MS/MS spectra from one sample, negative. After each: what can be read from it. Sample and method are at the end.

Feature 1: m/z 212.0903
59.0140 3.9%
130.0875 100.0% (C6H12NO2- (loss of C4H2O2))
201.0714 5.0%
202.0788 20.6%
203.0870 16.4%
Interpretation: Ion formula probably C10H14NO4-. (p = 0.65). Elutes at 156 s. Collision energy 40.

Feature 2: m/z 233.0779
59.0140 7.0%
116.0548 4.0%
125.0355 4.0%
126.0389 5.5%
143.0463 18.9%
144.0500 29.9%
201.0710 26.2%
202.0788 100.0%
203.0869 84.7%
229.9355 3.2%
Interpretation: Ion formula probably C8H13N2O6-. A better scan would help confirm this. Much of the strong signal is not assigned to this ion. Elutes at 156 s. Collision energy 40.

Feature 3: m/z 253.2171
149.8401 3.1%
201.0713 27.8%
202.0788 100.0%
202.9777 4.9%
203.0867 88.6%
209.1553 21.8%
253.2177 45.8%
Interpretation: Ion C16H29O2-, likely [M-H]- of C16H30O2; structure open. Much of the strong signal is not assigned to this ion. Elutes at 156 s. Collision energy 40.

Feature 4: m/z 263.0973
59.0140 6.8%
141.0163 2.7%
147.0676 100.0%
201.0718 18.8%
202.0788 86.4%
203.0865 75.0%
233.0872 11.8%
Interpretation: Losses from the precursor: CH2O to 233.0872. Small ions: 147.0676 C7H7N4-, 59.0140 C2H3O2-. Elutes at 157 s. Collision energy 40.

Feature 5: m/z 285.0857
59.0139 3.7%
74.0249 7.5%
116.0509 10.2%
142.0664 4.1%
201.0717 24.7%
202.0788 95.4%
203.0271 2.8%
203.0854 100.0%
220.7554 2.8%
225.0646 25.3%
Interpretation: Losses from the precursor: C2H4O2 to 225.0646. Small ions: 116.0509 C8H6N-, 74.0249 C2H4NO2-. Elutes at 157 s. Collision energy 40.

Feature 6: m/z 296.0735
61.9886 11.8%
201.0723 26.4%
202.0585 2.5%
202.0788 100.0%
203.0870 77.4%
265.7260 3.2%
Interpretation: Candidate ion formulas, none certain: C17H11FNO3- 0.32. Elutes at 157 s. Collision energy 40.

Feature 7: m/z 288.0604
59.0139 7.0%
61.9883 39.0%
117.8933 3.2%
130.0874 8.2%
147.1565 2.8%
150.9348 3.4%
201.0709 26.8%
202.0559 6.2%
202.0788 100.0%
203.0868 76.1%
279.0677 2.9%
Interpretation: Small ions: 59.0139 C2H3O2-. Elutes at 158 s. Collision energy 40.

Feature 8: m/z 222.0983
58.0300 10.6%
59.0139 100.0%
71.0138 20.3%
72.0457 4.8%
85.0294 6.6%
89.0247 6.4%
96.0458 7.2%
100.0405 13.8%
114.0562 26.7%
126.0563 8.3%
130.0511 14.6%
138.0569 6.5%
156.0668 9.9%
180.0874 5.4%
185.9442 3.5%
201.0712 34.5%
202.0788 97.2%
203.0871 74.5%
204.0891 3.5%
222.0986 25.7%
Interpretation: Ion C8H16NO6-, likely [M-H]- of C8H17NO6; structure open. Elutes at 159 s. Collision energy 40.

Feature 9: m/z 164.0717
72.0091 7.1% (C2H2NO2- (loss of C7H8))
81.0052 0.7%
120.0462 1.0%
147.0452 28.2% (C9H7O2- (loss of NH3))
164.0718 100.0% (precursor)
Interpretation: [M-H]- of C9H11NO2, probably Phenylalanine, NC(Cc1ccccc1)C(=O)O. (p = 0.87). Elutes at 159 s. Collision energy 10.
Ranked candidates for C9H11NO2 [M-H]-: 0.87 Phenylalanine, NC(Cc1ccccc1)C(=O)O; 0.13 none of these

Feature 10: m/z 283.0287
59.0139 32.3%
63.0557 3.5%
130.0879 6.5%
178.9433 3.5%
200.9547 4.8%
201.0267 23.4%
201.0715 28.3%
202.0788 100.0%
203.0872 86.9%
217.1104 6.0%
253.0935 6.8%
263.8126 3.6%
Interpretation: Small ions: 59.0139 C2H3O2-. The spectrum may be mixed. Elutes at 161 s. Collision energy 40.

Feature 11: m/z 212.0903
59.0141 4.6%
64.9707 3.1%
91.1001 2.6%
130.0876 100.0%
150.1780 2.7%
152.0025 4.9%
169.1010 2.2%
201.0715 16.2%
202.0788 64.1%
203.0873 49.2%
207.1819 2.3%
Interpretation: Ion formula probably C10H14NO4-. Much of the strong signal is not assigned to this ion. Elutes at 161 s. Collision energy 40.

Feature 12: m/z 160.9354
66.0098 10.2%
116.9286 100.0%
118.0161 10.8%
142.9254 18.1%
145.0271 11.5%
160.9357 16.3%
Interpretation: Reads as inorganic or metal-containing ion. (p = 0.80). Elutes at 161 s. Collision energy 40.

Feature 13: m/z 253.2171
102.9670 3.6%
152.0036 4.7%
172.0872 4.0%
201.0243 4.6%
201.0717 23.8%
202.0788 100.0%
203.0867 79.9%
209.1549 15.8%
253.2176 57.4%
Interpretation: Ion C16H29O2-, likely [M-H]- of C16H30O2; structure open. Much of the strong signal is not assigned to this ion. The spectrum may be mixed. Elutes at 162 s. Collision energy 40.

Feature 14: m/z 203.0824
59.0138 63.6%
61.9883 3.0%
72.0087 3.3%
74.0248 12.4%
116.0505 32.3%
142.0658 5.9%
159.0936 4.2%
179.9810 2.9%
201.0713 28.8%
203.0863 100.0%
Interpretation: Small ions: 116.0505 C8H6N-, 72.0087 C2H2NO2-, 59.0138 C2H3O2-. Elutes at 162 s. Collision energy 60.

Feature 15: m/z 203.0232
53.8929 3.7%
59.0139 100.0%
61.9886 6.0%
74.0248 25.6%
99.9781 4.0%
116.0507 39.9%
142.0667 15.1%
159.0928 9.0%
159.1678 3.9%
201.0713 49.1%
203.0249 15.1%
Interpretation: Small ions: 74.0248 C2H4NO2-, 59.0139 C2H3O2-. The spectrum may be mixed. Elutes at 163 s. Collision energy 40.

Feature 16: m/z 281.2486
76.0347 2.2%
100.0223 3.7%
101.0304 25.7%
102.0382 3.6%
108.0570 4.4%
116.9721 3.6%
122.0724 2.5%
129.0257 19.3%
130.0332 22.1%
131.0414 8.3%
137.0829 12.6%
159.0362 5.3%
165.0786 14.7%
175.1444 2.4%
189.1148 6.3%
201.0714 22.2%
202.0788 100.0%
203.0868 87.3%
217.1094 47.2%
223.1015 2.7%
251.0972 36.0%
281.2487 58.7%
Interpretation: Ion formula probably C18H33O2-. Much of the strong signal is not assigned to this ion. The spectrum may be mixed. Elutes at 164 s. Collision energy 40.

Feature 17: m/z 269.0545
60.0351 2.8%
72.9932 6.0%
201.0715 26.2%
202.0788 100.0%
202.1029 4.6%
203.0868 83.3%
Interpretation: Ion formula probably C8H14ClN2O6-. This ion alone may not settle the call. Much of the strong signal is not assigned to this ion. The spectrum may be mixed. Elutes at 166 s. Collision energy 40.

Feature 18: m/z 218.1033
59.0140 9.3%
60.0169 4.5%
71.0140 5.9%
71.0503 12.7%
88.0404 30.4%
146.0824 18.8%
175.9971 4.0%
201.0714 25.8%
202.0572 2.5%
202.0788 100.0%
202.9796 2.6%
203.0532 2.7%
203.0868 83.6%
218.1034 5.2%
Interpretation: The ion is C9H16NO5-. Much of the strong signal is not assigned to this ion. Elutes at 166 s. Collision energy 50.

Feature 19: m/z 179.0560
61.0550 14.5%
73.0299 14.0% (C3H5O2-)
73.0671 13.1%
87.0089 54.8% (C3H3O3- (loss of C3H8O3))
97.9358 13.2%
141.0200 15.2%
161.0461 55.1% (C6H9O5- (loss of H2O))
179.0564 100.0% (precursor)
Interpretation: Tentatively myo-Inositol, OC1C(O)C(O)C(O)C(O)C1O or a related isomer (C6H12O6, [M-H]-). (p = 0.52). Elutes at 167 s. Collision energy 30.
Ranked candidates for C6H12O6 [M-H]-: 0.52 myo-Inositol, OC1C(O)C(O)C(O)C(O)C1O; 0.48 none of these

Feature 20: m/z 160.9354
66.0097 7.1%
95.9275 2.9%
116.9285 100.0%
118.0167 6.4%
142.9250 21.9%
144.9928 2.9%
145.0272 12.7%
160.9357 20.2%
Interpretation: Reads as inorganic or metal-containing ion. (p = 0.80). Elutes at 167 s. Collision energy 40.

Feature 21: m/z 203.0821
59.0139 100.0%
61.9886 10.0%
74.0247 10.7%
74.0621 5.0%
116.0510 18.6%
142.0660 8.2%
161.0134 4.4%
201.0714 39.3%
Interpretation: Small ions: 142.0660 C10H8N-, 116.0510 C8H6N-, 74.0247 C2H4NO2-, 59.0139 C2H3O2-. The spectrum may be mixed. Elutes at 167 s. Collision energy 60.

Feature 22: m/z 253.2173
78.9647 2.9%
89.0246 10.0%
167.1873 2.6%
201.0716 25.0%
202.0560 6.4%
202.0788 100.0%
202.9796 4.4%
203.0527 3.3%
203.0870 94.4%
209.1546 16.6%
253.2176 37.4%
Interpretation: Ion C16H29O2-, likely [M-H]- of C16H30O2; structure open. Much of the strong signal is not assigned to this ion. The spectrum may be mixed. Elutes at 168 s. Collision energy 40.

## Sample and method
MS platform: Thermo Orbitrap Exploris 120
Sample: run type: pooled QC; chromatography: HILIC; Atlantis Premier BEH Z-HILIC Column (2.1 × 100 mm, 1.7 μm); material: Tumor cells
Project: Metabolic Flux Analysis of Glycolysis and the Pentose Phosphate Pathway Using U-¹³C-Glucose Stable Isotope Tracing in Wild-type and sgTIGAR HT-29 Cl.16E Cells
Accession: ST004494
